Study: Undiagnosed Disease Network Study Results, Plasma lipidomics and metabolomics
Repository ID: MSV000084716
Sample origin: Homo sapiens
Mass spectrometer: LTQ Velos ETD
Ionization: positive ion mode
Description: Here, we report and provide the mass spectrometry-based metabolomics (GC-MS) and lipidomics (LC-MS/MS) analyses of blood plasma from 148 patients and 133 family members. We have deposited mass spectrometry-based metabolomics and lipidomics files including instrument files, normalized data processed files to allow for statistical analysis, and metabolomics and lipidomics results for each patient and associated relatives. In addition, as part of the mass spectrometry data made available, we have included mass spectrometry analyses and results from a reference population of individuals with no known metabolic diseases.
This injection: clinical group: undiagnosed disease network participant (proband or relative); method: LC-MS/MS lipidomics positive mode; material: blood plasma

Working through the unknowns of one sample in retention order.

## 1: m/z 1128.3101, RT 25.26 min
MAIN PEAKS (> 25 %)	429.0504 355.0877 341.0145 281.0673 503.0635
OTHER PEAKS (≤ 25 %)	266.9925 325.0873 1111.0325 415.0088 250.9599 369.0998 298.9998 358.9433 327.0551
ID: Reads as siloxane background ion. A better scan would help confirm this. (p = 0.93)

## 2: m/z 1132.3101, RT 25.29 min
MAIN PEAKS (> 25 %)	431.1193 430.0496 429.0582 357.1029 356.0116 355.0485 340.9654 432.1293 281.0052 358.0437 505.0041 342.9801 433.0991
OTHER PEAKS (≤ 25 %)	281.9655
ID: Reads as siloxane background ion. A better scan would help confirm this. (p = 0.93)

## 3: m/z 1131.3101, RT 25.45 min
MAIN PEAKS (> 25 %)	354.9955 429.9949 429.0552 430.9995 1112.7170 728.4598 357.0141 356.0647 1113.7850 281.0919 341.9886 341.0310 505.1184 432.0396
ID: Reads as siloxane background ion. A better scan would help confirm this. (p = 0.93)

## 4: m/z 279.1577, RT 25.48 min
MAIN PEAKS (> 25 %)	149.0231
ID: Likely formula C16H22O4 ([M+H]+, ion C16H23O4+). Likely class: Benzene and substituted derivatives. (p = 0.79).
Structure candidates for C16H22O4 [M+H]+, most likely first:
- Diisobutyl phthalate, CC(C)COC(=O)c1ccccc1C(=O)OCC(C)C (0.29)
- Dibutyl phthalate, CCCCOC(=O)c1ccccc1C(=O)OCCCC (0.08)
- Octyl hydrogen phthalate, CCCCCCCCOC(=O)c1ccccc1C(=O)O (0.07)
- other (0.56)

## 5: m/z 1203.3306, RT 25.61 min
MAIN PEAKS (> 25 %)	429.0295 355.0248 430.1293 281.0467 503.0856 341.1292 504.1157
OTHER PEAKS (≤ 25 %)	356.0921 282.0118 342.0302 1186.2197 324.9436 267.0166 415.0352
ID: Reads as siloxane background ion. A better scan would help confirm this. (p = 0.93)

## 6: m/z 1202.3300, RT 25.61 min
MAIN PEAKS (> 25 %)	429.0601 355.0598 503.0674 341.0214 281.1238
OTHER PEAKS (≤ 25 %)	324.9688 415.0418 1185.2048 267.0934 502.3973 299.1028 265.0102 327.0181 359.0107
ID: Reads as siloxane background ion. A better scan would help confirm this. (p = 0.93)

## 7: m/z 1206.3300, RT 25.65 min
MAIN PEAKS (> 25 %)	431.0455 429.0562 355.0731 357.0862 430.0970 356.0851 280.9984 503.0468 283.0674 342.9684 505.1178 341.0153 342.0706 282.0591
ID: Reads as siloxane background ion. A better scan would help confirm this. (p = 0.93)

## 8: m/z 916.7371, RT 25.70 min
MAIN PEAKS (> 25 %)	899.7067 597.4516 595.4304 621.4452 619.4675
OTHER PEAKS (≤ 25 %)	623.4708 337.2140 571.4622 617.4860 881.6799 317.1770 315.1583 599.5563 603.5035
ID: Main product ions: 899.7067 C59H95O6+, 599.5563 C44H71+, 597.4516 C38H61O5+, 337.2140 C23H29O2+, 315.1583 C19H23O4+. Likely formula C59H94O6 ([M+NH4]+, ion C59H98NO6+). Likely class: Glycerolipids. (p = 0.78)

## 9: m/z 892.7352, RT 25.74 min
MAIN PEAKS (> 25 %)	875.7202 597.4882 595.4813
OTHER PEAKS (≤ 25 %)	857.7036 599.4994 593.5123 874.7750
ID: Fragments: 857.7036 C57H93O5+, 599.4994 C39H67O4+, 597.4882 C39H65O4+. Composition C57H98NO6+; not identified further.

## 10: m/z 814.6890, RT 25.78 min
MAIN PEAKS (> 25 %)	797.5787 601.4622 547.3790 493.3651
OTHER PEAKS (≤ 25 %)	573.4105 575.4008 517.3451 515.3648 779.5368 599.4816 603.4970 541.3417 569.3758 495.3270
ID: Tentative composition C51H92NO6+. Much of the strong signal is not assigned to this ion.

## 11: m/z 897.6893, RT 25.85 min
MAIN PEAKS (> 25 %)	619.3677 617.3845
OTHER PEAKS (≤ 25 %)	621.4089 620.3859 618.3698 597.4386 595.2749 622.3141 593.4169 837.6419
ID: Composition C57H94NaO6+; not identified further. A better scan would help confirm this.

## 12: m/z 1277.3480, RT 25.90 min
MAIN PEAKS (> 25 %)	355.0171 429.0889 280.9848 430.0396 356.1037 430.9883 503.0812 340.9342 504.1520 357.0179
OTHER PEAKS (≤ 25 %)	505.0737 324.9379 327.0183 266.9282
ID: Reads as siloxane background ion. A better scan would help confirm this. (p = 0.93)

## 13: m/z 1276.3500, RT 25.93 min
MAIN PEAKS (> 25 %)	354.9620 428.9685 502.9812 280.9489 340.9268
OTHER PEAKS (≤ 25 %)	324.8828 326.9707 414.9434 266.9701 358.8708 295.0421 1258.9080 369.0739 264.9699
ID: Reads as siloxane background ion. A better scan would help confirm this. (p = 0.93)

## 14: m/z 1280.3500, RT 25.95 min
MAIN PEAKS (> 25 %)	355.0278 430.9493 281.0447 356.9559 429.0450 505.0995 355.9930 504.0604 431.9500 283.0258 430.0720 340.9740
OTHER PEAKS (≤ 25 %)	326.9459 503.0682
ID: Reads as siloxane background ion. A better scan would help confirm this. (p = 0.93)

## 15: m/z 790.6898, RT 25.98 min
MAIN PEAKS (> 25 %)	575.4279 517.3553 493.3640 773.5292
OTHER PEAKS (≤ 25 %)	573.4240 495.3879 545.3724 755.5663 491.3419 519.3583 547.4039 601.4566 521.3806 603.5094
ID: Composition C49H92NO6+; not identified further. A better scan would help confirm this. Much of the strong signal is not assigned to this ion.

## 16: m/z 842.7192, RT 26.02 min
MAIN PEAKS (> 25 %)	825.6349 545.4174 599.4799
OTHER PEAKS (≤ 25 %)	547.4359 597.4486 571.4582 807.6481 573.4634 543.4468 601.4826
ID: Fragment formulas: 547.4359 C34H59O5+, 545.4174 C34H57O5+. Tentative composition C53H96NO6+. Much of the strong signal is not assigned to this ion.

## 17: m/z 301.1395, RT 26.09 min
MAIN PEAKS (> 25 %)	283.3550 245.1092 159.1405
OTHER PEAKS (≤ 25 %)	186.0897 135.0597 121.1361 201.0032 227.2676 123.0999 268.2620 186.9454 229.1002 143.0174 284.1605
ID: Tentative composition C16H22NaO4+. A better scan would help confirm this.

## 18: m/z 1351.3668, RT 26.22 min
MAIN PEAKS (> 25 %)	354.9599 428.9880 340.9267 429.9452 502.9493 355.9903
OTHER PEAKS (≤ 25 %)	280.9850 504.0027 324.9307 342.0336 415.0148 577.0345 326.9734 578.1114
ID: Reads as siloxane background ion. A better scan would help confirm this. (p = 0.93)

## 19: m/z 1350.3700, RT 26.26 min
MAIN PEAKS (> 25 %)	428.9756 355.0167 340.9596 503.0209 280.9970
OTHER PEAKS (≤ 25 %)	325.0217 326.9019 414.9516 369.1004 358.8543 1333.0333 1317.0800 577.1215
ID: Reads as siloxane background ion. A better scan would help confirm this. (p = 0.92)

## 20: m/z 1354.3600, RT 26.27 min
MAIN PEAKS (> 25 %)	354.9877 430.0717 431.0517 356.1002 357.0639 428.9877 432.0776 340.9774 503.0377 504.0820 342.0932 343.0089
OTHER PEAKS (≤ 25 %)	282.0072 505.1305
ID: Reads as siloxane background ion. A better scan would help confirm this. (p = 0.91)

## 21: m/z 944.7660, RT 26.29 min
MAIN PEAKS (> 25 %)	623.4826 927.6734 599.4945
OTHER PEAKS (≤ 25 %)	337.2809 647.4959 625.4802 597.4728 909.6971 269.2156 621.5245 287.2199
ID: Composition C61H102NO6+; not identified further. Much of the strong signal is not assigned to this ion.

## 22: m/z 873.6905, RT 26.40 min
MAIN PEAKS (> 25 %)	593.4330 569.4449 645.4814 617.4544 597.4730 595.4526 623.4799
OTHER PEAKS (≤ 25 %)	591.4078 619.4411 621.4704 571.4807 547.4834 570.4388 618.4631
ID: Composition C55H94NaO6+; not identified further. A better scan would help confirm this.

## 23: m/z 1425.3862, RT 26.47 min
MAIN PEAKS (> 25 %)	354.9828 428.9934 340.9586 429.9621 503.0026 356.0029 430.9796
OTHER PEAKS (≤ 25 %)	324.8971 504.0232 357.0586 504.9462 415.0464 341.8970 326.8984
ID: Reads as siloxane background ion. A better scan would help confirm this. (p = 0.93)

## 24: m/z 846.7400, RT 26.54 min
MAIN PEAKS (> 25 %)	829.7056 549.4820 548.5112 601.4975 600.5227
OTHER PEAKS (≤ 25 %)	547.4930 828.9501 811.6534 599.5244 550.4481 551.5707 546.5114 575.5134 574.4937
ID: Tentative composition C53H98NO6+. The selected precursor is its M+2 isotope peak.

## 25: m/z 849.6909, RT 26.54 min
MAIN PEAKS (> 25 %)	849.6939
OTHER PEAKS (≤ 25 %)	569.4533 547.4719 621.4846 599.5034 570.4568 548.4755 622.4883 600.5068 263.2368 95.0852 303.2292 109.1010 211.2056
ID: Fragment formulas: 621.4846 C39H66NaO4+, 599.5034 C39H67O4+, 547.4719 C35H63O4+, 303.2292 C18H32NaO2+, 263.2368 C18H31O+, 95.0852 C7H11+. Tentative composition C53H94NaO6+.

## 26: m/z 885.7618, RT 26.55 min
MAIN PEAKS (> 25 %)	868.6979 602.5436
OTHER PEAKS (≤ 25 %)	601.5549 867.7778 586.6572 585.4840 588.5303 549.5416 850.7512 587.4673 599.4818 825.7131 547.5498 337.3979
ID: Tentative composition C55H101N2O6+. Another ion of the same compound would help confirm this.

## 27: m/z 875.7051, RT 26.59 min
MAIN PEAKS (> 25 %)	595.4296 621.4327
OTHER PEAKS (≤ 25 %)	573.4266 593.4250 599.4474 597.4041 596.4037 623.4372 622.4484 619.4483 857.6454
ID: Tentative composition C55H96NaO6+.

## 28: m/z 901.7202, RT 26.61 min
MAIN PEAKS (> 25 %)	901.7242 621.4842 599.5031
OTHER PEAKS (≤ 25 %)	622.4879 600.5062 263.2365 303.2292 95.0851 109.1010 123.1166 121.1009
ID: Main product ions: 599.5031 C39H67O4+, 303.2292 C18H32NaO2+, 263.2365 C18H31O+, 95.0851 C7H11+. Tentative composition C57H98NaO6+.

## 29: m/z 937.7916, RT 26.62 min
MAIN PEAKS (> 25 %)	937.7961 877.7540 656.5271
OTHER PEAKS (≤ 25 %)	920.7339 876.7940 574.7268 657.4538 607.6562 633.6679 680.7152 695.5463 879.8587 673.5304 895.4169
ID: Tentative composition C59H105N2O6+. Another ion of the same compound would help confirm this.
